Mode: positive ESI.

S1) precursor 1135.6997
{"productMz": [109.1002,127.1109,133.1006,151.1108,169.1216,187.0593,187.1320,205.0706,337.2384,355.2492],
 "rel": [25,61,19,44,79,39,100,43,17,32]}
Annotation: Small ions: 133.1006 C10H13+, 109.1002 C8H13+. Formula: undetermined. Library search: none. Retention 5.8 min.

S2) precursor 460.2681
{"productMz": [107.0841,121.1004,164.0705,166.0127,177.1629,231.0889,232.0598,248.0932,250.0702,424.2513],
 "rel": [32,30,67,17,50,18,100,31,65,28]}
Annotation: Ion C26H38NO6+, likely [M+H]+ of C26H37NO6; structure open. Retention 5.5 min.
Peak assignments: 107.0841 C8H11+; 121.1004 C9H13+; 164.0705 C9H10NO2+; 166.0127 C7H4NO4+; 177.1629 C13H21+; 231.0889 C13H13NO3+•; 232.0598 C12H10NO4+; 250.0702 C12H12NO5+

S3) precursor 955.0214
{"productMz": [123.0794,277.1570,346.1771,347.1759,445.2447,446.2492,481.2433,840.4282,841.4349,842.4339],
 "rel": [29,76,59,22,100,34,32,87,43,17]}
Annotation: Formula: undetermined. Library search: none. Retention 5.4 min.

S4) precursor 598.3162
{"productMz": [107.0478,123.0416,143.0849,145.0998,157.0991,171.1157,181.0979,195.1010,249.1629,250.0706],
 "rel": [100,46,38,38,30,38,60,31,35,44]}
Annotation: Small ions: 171.1157 C13H15+, 145.0998 C11H13+, 143.0849 C11H11+. Formula: undetermined. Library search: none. Retention 5.3 min.

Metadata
Source: Lectera capsici
Acquired on: impact HD
Preparation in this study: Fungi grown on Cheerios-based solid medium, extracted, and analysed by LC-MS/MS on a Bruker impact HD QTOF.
Material: fungal culture extract
Medium: Cheerios-based medium
Title: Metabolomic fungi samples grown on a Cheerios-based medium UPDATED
